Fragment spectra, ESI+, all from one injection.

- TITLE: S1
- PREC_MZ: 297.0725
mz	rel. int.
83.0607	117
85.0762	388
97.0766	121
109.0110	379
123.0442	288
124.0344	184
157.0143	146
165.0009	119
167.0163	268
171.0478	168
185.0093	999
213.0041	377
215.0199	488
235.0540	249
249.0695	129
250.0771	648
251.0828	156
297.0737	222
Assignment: Candidate ion formulas, none certain: C13H17N2O2S2+ 0.21. Precursor loses CH4S to 249.0695. By mass alone: 123.0442 C7H7O2+, 97.0766 C5H9N2+, 85.0762 C4H9N2+, 83.0607 C4H7N2+. RT = 8.5 min

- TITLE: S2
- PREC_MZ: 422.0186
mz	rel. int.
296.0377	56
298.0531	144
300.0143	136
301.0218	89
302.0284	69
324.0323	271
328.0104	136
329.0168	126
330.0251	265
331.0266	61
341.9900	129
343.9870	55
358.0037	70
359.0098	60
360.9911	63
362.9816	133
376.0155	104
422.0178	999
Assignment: Precursor loses CH2O2 + H2O to 358.0037. RT = 8.3 min

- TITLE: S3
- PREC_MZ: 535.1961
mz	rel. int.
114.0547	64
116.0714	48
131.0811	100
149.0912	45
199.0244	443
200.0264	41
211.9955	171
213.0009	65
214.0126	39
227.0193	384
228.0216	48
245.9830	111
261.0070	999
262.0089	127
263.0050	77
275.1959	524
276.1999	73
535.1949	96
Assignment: By mass alone: 131.0811 C5H11N2O2+, 114.0547 C5H8NO2+. RT = 8.7 min

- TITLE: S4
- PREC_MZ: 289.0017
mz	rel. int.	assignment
100.0766	49
123.0253	79	C7H7S+
124.0338	97
130.0503	128
138.0487	63
164.0915	184
171.0299	88	C8H11S2+
184.0013	117	C8H8OS2+•
199.0246	322	C9H11OS2+
211.9963	387	C9H8O2S2+•
213.0024	115
227.0202	147	C10H11O2S2+
230.9602	156	C8H7O2S3+
245.9837	236	C9H10O2S3+•
246.9867	52
261.0076	999	C10H13O2S3+
262.0105	120
263.0015	89
Assignment: Ion C11H13O3S3+, likely [M+H]+ of C11H12O3S3; structure open. RT = 7.4 min.
Possible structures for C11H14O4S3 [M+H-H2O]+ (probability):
- CSc1c(O)c(SC)c(SC)c(O)c1CC(=O)O: 11%
- not listed: 89%

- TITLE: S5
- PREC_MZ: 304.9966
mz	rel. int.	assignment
114.0550	75
154.9982	121	C7H7S2+
170.0218	94
182.9924	111	C8H7OS2+
200.9495	267	C7H5OS3+
203.0016	428	C8H11S3+
210.9875	110	C9H7O2S2+
215.9728	229	C8H8OS3+•
228.9442	217	C8H5O2S3+
230.9968	796	C9H11OS3+
232.0006	86
243.9677	608	C9H8O2S3+•
258.9914	641	C10H11O2S3+
259.9944	85
271.9622	233	C10H8O3S3+•
286.9863	999	C11H11O3S3+
287.9891	120
288.9819	68
Assignment: Ion formula probably C11H13O4S3+. RT = 8.0 min.
Possible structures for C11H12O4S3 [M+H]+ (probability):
- CSC1=C(CC(=O)O)C(=O)C(SC)=C(SC)C1=O (in silico): 12%
- not listed: 88%

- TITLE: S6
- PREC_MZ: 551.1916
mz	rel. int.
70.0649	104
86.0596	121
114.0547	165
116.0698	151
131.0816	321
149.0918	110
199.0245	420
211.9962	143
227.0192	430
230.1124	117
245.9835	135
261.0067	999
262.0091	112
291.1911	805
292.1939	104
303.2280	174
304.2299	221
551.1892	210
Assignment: By mass alone: 149.0918 C5H13N2O3+, 131.0816 C5H11N2O2+, 116.0698 C5H10NO2+, 114.0547 C5H8NO2+, 86.0596 C4H8NO+, 70.0649 C4H8N+. RT = 7.6 min

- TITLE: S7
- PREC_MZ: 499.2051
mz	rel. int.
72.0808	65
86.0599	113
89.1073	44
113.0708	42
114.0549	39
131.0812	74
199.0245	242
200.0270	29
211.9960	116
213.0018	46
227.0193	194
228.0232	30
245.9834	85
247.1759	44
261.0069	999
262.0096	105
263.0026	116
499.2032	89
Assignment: By mass alone: 131.0812 C5H11N2O2+, 86.0599 C4H8NO+, 72.0808 C4H10N+. RT = 6.3 min

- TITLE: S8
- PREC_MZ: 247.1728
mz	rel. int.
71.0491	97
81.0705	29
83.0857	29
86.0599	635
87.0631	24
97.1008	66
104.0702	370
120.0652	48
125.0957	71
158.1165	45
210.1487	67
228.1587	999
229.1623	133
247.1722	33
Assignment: By mass alone: 97.1008 C7H13+, 71.0491 C4H7O+. RT = 6.2 min

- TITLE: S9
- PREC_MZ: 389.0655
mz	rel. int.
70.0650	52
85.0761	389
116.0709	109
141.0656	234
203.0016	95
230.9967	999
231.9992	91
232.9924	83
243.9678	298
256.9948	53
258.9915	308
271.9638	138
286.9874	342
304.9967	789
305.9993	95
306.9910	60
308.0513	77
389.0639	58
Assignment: By mass alone: 141.0656 C6H9N2O2+, 116.0709 C5H10NO2+, 85.0761 C4H9N2+, 70.0650 C4H8N+. RT = 8.1 min

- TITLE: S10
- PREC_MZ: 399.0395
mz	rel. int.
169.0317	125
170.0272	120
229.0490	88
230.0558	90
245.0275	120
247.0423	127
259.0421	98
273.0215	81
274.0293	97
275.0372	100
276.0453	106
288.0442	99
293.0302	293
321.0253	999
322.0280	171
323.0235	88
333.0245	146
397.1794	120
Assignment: Probably not a sample metabolite as such: iron adduct ion, FeC18H17NO6+. RT = 8.4 min

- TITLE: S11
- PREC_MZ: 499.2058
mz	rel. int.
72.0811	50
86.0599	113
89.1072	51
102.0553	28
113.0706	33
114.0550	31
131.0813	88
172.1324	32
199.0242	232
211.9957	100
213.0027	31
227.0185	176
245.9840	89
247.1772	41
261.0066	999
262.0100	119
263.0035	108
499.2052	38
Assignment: By mass alone: 131.0813 C5H11N2O2+, 89.1072 C4H13N2+, 86.0599 C4H8NO+. RT = 7.2 min

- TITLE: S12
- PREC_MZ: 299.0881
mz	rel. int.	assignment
85.0761	900	C4H9N2+
97.0764	108	C5H9N2+
109.0109	149	C6H5S+
111.0261	108	C6H7S+
123.0441	590	C7H7O2+
139.0213	206	C7H7OS+
167.0160	517	C8H7O2S+
168.0225	91
170.0397	101	C8H10O2S+•
171.0474	340	C8H11O2S+
185.0088	350	C8H9OS2+
187.0241	140	C8H11OS2+
213.0038	134	C9H9O2S2+
215.0195	999	C9H11O2S2+
216.0227	107
235.0538	93	C11H11N2O2S+
250.0773	231	C12H14N2O2S+•
299.0883	296	precursor
Assignment: Ion C13H19N2O2S2+, likely [M+H]+ of C13H18N2O2S2; structure open. RT = 8.5 min

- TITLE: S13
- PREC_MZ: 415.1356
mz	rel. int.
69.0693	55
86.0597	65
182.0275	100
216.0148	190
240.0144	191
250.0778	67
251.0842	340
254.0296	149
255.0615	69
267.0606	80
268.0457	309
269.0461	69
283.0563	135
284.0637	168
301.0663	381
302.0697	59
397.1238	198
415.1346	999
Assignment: Candidate ion formulas, none certain: C18H27N2O5S2+ 0.15. By mass alone: 86.0597 C4H8NO+, 69.0693 C5H9+. RT = 8.0 min

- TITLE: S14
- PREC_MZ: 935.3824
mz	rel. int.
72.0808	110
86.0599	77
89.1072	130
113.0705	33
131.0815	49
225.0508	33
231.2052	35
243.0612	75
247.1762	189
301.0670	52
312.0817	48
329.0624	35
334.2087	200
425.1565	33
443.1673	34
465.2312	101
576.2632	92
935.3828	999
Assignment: By mass alone: 131.0815 C5H11N2O2+, 113.0705 C5H9N2O+, 89.1072 C4H13N2+, 86.0599 C4H8NO+, 72.0808 C4H10N+. RT = 6.7 min

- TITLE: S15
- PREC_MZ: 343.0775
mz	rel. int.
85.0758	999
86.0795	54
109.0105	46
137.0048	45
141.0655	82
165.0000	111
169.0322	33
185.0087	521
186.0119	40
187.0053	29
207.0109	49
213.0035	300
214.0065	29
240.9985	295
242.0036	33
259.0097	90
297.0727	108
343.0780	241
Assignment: Candidate ion formulas, none certain: C14H19N2O4S2+ 0.77. If right, neutral C14H18N2O4S2, [M+H]+. Assuming C14H19N2O4S2+: fragments: 297.0727 C13H17N2O2S2+, 259.0097 C10H11O4S2+, 240.9985 C10H9O3S2+, 213.0035 C9H9O2S2+, 207.0109 C10H7O3S+, 185.0087 C8H9OS2+, 165.0000 C8H5O2S+, 141.0655 C6H9N2O2+, 137.0048 C7H5OS+, 109.0105 C6H5S+, 85.0758 C4H9N2+. Precursor loses CH2O2 to 297.0727. RT = 7.0 min

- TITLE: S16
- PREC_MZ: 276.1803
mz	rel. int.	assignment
70.0650	117	C4H8N+
85.0764	44
86.0602	143	C4H8NO+
97.1008	77	C7H13+
98.0597	49	C5H8NO+
101.0591	43	C5H9O2+
114.0552	138	C5H8NO2+
116.0707	999	C5H10NO2+
117.0745	53
125.0969	83	C8H13O+
131.0820	312
134.0811	554	C5H12NO3+
149.0913	159
258.1708	187	C13H24NO4+
276.1814	166	precursor
Assignment: Ion formula probably C13H26NO5+. RT = 6.3 min

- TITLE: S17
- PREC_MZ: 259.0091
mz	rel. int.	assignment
102.0551	104
109.0108	475	C6H5S+
110.0170	132
110.9901	96	C5H3OS+
124.0343	270	C7H8S+•
137.0053	220	C7H5OS+
151.0214	87	C8H7OS+
157.0139	162	C7H9S2+
165.0002	268	C8H5O2S+
166.0088	106	C8H6O2S+•
169.0312	81	C8H9O2S+
185.0092	888	C8H9OS2+
186.0121	83
207.0114	234	C10H7O3S+
213.0036	999	C9H9O2S2+
214.0072	131
240.9985	647	C10H9O3S2+
242.0021	140
Assignment: Ion formula probably C10H11O4S2+. RT = 6.4 min

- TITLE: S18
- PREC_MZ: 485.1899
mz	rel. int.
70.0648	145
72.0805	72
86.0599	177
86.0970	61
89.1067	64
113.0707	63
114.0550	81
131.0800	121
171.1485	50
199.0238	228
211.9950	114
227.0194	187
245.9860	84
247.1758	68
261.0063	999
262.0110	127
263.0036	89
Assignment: By mass alone: 114.0550 C5H8NO2+, 113.0707 C5H9N2O+, 89.1067 C4H13N2+, 86.0970 C5H12N+, 86.0599 C4H8NO+, 72.0805 C4H10N+, 70.0648 C4H8N+. RT = 6.2 min

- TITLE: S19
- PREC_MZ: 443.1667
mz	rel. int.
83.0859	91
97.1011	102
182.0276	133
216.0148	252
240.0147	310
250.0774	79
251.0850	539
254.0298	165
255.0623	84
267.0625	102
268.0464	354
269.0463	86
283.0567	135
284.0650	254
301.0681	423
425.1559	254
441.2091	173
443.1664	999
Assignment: Precursor loses H2O to 425.1559. By mass alone: 97.1011 C7H13+, 83.0859 C6H11+. RT = 9.4 min

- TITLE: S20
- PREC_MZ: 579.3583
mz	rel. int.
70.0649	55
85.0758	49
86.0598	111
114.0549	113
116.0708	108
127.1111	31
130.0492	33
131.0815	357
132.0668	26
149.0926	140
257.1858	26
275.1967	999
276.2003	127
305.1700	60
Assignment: By mass alone: 131.0815 C5H11N2O2+, 116.0708 C5H10NO2+, 114.0549 C5H8NO2+, 86.0598 C4H8NO+, 70.0649 C4H8N+. RT = 5.8 min

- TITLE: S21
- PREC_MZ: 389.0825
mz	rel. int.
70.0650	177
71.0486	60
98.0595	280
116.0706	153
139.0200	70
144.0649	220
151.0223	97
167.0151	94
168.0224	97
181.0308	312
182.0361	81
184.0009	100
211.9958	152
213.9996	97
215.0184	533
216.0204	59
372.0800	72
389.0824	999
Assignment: By mass alone: 144.0649 C6H10NO3+, 116.0706 C5H10NO2+, 70.0650 C4H8N+. Commonly read as 70.0650 (proline immonium), though other structures fit. RT = 5.7 min

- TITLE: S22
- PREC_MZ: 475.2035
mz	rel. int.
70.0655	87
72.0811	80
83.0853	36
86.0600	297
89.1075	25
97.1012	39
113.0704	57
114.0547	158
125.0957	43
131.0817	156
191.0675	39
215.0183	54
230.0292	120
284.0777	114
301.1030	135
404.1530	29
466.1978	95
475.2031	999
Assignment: Candidate ion formulas, none certain: C22H32N2NaO8+ 0.17. By mass alone: 131.0817 C5H11N2O2+, 114.0547 C5H8NO2+, 113.0704 C5H9N2O+, 97.1012 C7H13+, 89.1075 C4H13N2+, 86.0600 C4H8NO+, 83.0853 C6H11+, 72.0811 C4H10N+, 70.0655 C4H8N+. Commonly read as 70.0655 (proline immonium), though other structures fit. RT = 6.8 min

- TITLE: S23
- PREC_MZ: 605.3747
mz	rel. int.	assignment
68.0495	29
86.0599	23
114.0549	204	C5H8NO2+
116.0704	20
127.1117	47	C8H15O+
131.0812	261	C5H11N2O2+
159.0761	280	C6H11N2O3+
177.0867	336	C6H13N2O4+
178.0909	22
303.1911	999	C14H27N2O5+
304.1945	135
Assignment: Ion formula probably C28H53N4O10+. Class: Carboxylic acids and derivatives. RT = 6.9 min

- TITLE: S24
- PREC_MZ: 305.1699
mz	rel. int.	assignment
79.0544	32
83.0600	41	C4H7N2+
83.0855	52	C6H11+
84.0682	30
86.0599	707	C4H8NO+
97.1014	137	C7H13+
101.0708	467	C4H9N2O+
112.0391	425	C5H6NO2+
119.0808	73	C4H11N2O2+
125.0961	119	C8H13O+
130.0495	999	C5H8NO3+
131.0526	59
145.0605	47	C5H9N2O3+
163.0711	454	C5H11N2O4+
225.1594	110	C12H21N2O2+
243.1702	74	C12H23N2O3+
287.1595	145	C13H23N2O5+
305.1705	223	precursor
Assignment: Ion C13H25N2O6+, likely [M+H]+ of C13H24N2O6; structure open. RT = 6.1 min

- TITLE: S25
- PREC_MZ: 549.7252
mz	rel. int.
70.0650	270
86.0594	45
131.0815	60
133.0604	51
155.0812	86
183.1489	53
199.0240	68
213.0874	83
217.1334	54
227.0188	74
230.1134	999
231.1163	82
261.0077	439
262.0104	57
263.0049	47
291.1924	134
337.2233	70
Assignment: By mass alone: 131.0815 C5H11N2O2+, 70.0650 C4H8N+. Commonly read as 70.0650 (proline immonium), though other structures fit. RT = 7.5 min

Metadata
Species: Burkholderia cenocepacia
MS platform: impact II
Medium: M9 minimal medium
Strain: K56-2
Method: positive mode, impact II
Extract: C18 SPE
Genotype: hmgA mutant (pyomelanin-producing)
Dataset: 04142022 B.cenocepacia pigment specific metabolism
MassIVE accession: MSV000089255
